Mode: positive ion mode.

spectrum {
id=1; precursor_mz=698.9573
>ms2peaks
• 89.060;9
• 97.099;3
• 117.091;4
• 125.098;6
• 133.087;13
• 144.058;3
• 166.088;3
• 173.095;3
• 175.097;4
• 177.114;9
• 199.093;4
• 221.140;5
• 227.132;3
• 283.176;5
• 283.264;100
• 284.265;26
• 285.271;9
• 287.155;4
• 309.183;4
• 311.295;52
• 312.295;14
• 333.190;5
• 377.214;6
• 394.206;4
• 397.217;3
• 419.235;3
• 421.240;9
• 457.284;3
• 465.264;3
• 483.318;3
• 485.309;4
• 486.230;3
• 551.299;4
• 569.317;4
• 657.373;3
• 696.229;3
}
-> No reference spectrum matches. No formula scored well. By mass alone: 133.087 C6H13O3+, 89.060 C4H9O2+. Elutes at 431 s.

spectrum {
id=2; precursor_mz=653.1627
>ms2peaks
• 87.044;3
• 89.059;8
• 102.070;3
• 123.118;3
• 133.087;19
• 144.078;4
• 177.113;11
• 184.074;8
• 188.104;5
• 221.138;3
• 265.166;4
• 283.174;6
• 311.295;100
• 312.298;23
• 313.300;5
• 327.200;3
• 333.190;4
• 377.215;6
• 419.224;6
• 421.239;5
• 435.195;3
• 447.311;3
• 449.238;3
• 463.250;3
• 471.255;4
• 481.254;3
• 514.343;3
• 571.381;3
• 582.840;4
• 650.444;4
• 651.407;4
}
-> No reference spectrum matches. No formula scored well. By mass alone: 133.087 C6H13O3+, 89.059 C4H9O2+. Often a marker: 133.087 (polyethylene glycol unit); isomers are possible. Elutes at 442 s.

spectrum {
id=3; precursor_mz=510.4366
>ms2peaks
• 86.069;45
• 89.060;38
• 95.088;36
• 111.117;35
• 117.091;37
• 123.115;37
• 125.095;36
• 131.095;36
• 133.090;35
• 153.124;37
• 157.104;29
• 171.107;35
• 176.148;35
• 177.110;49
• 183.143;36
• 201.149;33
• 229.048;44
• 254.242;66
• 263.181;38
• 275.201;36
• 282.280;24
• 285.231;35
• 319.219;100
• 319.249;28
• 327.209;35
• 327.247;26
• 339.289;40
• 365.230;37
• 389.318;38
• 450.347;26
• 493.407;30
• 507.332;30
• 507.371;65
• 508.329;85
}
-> Ion formula probably C27H60NO7+. A better scan would help confirm this. Elutes at 455 s.

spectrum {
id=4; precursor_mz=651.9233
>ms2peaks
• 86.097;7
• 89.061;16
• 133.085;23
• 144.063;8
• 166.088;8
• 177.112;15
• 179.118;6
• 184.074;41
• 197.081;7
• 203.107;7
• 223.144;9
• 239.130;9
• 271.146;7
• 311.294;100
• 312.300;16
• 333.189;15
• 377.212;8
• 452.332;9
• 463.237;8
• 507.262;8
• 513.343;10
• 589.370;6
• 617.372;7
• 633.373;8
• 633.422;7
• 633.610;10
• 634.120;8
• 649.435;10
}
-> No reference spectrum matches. No formula scored well. By mass alone: 89.061 C4H9O2+, 86.097 C5H12N+. Often a marker: 89.061 (polyethylene glycol unit); isomers are possible. Elutes at 443 s.

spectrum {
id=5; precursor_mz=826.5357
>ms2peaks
• 89.058;13
• 133.087;22
• 139.113;5
• 146.093;6
• 167.938;5
• 177.115;21
• 184.073;7 "C5H15NO4P+"
• 209.136;5
• 221.140;14
• 227.127;7 "C12H19O4+"
• 239.146;5
• 267.264;7
• 283.178;9
• 301.179;5
• 309.186;7 "C21H25O2+"
• 311.293;100 "C20H39O2+"
• 312.299;45
• 313.295;8
• 356.342;6
• 391.233;6
• 437.234;5 "C27H33O5+"
• 441.747;7
• 465.286;6
• 467.335;18
• 468.351;7
• 469.328;10 "C23H50O7P+"
• 469.373;6
• 641.977;6
• 652.194;5
• 678.418;6
• 711.471;5
• 736.374;5
• 771.436;6
• 823.526;5
• 824.500;6
• 824.561;9
}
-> A weak lead: PC 40:9;O, C48H78NO9P, [M+H-H2O]+. A better scan would help confirm this. Elutes at 432 s.

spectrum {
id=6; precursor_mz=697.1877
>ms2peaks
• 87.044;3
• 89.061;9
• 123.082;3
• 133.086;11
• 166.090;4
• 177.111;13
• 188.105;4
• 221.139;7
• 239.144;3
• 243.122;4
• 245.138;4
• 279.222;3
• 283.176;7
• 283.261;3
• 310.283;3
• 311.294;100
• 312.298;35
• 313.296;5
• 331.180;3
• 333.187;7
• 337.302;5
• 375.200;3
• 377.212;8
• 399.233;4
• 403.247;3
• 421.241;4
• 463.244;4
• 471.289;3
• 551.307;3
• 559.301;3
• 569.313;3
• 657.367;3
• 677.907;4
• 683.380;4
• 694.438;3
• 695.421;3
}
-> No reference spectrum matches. No formula scored well. By mass alone: 133.086 C6H13O3+, 89.061 C4H9O2+. Elutes at 439 s.

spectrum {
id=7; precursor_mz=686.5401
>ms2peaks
• 89.060;20 "C4H9O2+"
• 109.101;8 "C8H13+"
• 123.080;8 "C8H11O+"
• 125.095;6 "C8H13O+"
• 127.152;5
• 133.086;50 "C6H13O3+"
• 134.093;8
• 144.077;5
• 166.087;6 "C9H12NO2+"
• 175.095;6
• 177.114;41 "C11H15NO+•"
• 211.240;9
• 218.145;6
• 221.139;13 "C10H21O5+"
• 227.129;8 "C12H19O4+"
• 239.143;8 "C17H19O+"
• 247.243;7 "C18H31+"
• 265.165;6 "C12H25O6+"
• 283.181;6
• 283.257;9
• 287.149;6 "C14H23O6+"
• 299.297;8
• 311.295;100 "C20H39O2+"
• 312.297;7
• 377.214;6
• 378.226;7
• 397.240;6
• 421.232;6
• 440.347;7
• 460.287;8
• 624.668;5
• 629.330;5
• 652.978;7
• 669.509;11
• 684.440;6
• 686.535;12 "C35H76NO11+ precursor"
}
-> Ion formula probably C35H76NO11+. Elutes at 448 s.

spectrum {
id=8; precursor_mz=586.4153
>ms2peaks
• 89.060;4 "C4H9O2+"
• 91.065;2
• 95.085;5 "C7H11+"
• 111.080;2
• 133.086;6 "C6H13O3+"
• 151.115;3
• 163.147;2
• 165.096;3
• 166.083;3
• 177.114;5
• 188.107;3
• 195.097;5
• 202.970;3
• 221.137;5
• 225.111;3
• 283.177;4
• 283.264;100 "C18H35O2+"
• 283.305;3
• 284.263;20
• 284.354;2
• 285.269;4
• 293.210;7 "C18H29O3+"
• 311.294;16 "C20H39O2+"
• 312.294;5
• 317.169;4
• 333.184;4
• 335.166;3
• 347.178;3
• 377.212;3
• 421.236;3
• 467.390;3
• 471.296;3
• 473.319;4
• 526.281;4
}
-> Ion formula probably C28H60NO11+. This spectrum alone may not be enough to confirm it. Elutes at 435 s.
Chance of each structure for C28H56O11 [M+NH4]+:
CCCCCCCCCC(=O)OCCOCCOCCOCCOCCOCCOCCOCCOCCO 0.39
something else 0.61

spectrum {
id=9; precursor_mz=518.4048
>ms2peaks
• 83.086;4 "C6H11+"
• 93.070;7 "C7H9+"
• 95.088;4
• 97.101;20 "C7H13+"
• 98.106;4
• 99.043;4 "C5H7O2+"
• 105.111;4
• 107.085;6 "C8H11+"
• 109.100;6
• 125.097;30 "C8H13O+"
• 126.099;7
• 135.078;6
• 162.078;4
• 170.163;4
• 171.102;5 "C9H15O3+"
• 172.093;5
• 179.070;6 "C10H11O3+"
• 183.060;5
• 189.113;36 "C9H17O4+"
• 190.116;8
• 227.129;100 "C12H19O4+"
• 228.132;15
• 238.739;4
• 239.241;17
• 245.138;35 "C12H21O5+"
• 245.226;5 "C18H29+"
• 246.137;6
• 270.320;4
• 298.346;7 "C20H44N+"
• 313.275;60 "C19H37O3+"
• 314.279;9
• 447.403;4 "C26H55O5+ (C2HNO2 lost)"
• 483.367;35 "C28H51O6+ (H2O + NH3 lost)"
• 484.372;17
• 485.375;7
• 515.374;8
}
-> Ion formula probably C28H56NO7+. Elutes at 463 s.

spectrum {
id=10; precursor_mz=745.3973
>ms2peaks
• 87.043;6 "C4H7O2+"
• 89.061;9
• 99.079;11
• 102.068;15
• 117.093;7
• 133.085;17
• 137.091;13 "C4H13N2O3+"
• 147.082;9
• 177.114;25
• 186.109;7
• 195.124;6
• 203.101;7 "C6H16N2NaO4+"
• 209.119;7
• 221.133;9 "C17H17+"
• 277.143;6 "C16H21O4+"
• 311.296;100 "C20H39O2+"
• 312.298;26
• 313.306;9
• 333.234;10 "C23H29N2+"
• 347.173;9 "C20H24N2NaO2+"
• 384.192;35 "C24H27NNaO2+"
• 385.198;13
• 385.668;6
• 399.239;7
• 407.265;7 "C24H36N2NaO2+"
• 415.232;7
• 467.334;7 "C34H43O+"
• 471.320;6
• 483.362;7
• 523.279;7
• 535.411;7
• 605.339;7
• 647.478;10
• 675.054;9
• 743.513;6
• 743.691;11
}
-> Ion formula C48H54N2NaO4+; adduct and structure open. A better scan would help confirm this. Elutes at 435 s.
Chance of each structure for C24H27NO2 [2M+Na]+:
Octocrylene, CCCCC(CC)COC(=O)C(C#N)=C(c1ccccc1)c1ccccc1 0.30
something else 0.70

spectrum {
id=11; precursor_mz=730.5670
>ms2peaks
• 87.044;8 "C4H7O2+"
• 89.059;5
• 111.075;3
• 124.081;4
• 133.086;17 "C6H13O3+"
• 164.120;3
• 177.113;12 "C8H17O4+"
• 184.073;3
• 188.095;3
• 199.095;4
• 219.122;4 "C10H19O5+"
• 221.138;8 "C10H21O5+"
• 227.129;3
• 239.149;4
• 243.122;3
• 260.240;3
• 283.177;4
• 283.264;4 "C18H35O2+"
• 284.183;3
• 311.240;8
• 311.294;100 "C20H39O2+"
• 312.297;25
• 313.301;3
• 321.207;3
• 327.200;6 "C14H31O8+"
• 333.189;4 "C16H29O7+"
• 377.212;7
• 397.219;3
• 422.250;4
• 443.235;3
• 514.334;3
• 705.091;7
• 713.534;4
• 728.471;4
• 730.572;4 "C37H80NO12+ precursor"
}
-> Ion formula probably C37H80NO12+. Elutes at 448 s.
Chance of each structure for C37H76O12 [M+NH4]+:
CCCCCCCCCCCCCCCOCCOCCOCCOCCOCCOCCOCCOCCOCCOCCOCCO 0.24
something else 0.76

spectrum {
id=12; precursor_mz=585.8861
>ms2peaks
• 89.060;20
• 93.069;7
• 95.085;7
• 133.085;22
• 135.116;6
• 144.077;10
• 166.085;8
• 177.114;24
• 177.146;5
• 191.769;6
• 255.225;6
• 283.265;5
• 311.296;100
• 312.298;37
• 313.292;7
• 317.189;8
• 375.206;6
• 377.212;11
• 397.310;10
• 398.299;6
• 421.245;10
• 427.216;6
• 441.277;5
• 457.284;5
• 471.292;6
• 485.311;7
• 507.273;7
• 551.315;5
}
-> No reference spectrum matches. No formula scored well. By mass alone: 144.077 C5H10N3O2+, 135.116 C10H15+, 95.085 C7H11+, 89.060 C4H9O2+. Often a marker: 89.060 (polyethylene glycol unit); isomers are possible. Elutes at 445 s.

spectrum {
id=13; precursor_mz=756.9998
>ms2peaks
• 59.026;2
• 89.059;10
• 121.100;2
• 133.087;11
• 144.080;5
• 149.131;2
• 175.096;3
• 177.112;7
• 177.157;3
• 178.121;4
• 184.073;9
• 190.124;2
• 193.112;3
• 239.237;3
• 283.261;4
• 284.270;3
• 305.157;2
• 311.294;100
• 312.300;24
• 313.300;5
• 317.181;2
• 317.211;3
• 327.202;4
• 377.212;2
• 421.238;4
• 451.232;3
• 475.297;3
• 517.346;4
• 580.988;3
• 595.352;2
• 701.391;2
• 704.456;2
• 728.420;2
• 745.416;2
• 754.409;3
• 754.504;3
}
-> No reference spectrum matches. No formula scored well. By mass alone: 144.080 C10H10N+, 89.059 C4H9O2+. Elutes at 461 s.

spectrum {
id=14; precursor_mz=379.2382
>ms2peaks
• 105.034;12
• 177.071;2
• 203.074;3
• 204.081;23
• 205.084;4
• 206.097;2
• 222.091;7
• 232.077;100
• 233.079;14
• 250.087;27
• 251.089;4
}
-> Tentatively Octocrylene, CCCCC(CC)COC(=O)C(C#N)=C(c1ccccc1)c1ccccc1 (C24H27NO2, [M+NH4]+). Much of the strong signal is not assigned to this ion. Elutes at 433 s.

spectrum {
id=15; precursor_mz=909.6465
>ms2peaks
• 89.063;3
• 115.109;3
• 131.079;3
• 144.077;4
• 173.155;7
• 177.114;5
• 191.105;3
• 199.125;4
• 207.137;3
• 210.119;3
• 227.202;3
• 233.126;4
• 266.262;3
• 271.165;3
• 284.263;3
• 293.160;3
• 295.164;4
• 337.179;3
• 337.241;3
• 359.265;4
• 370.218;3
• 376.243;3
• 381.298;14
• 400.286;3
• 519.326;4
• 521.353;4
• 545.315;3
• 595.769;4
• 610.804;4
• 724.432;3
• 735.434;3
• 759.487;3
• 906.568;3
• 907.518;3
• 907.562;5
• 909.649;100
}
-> Ion formula probably C46H94NaO15+. Another ion of the same compound would help confirm this. Elutes at 460 s.

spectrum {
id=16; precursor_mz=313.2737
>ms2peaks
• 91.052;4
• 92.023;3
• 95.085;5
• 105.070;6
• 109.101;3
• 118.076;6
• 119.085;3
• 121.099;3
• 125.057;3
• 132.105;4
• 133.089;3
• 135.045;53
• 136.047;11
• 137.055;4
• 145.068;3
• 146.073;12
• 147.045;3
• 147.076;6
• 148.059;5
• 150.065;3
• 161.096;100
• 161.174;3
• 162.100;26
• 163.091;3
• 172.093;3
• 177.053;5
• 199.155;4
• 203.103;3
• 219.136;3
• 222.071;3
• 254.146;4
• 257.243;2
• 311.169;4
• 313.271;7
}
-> Ion formula probably C19H37O3+. A better scan would help confirm this. Elutes at 428 s.

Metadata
Sample origin: Homo sapiens
Mass spectrometer: maXis
Preparation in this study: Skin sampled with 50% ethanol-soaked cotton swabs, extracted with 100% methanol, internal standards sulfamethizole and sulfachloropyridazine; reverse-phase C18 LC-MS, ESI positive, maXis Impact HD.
This injection: treatment: immunosuppressant therapy after organ transplant; clinical group: transplant recipients, chronic illness; extract: methanol 100%; side: Right; material: hand skin swab; method: reverse phase C18, ESI positive, maXis Impact HD; time: clinic visit
Title: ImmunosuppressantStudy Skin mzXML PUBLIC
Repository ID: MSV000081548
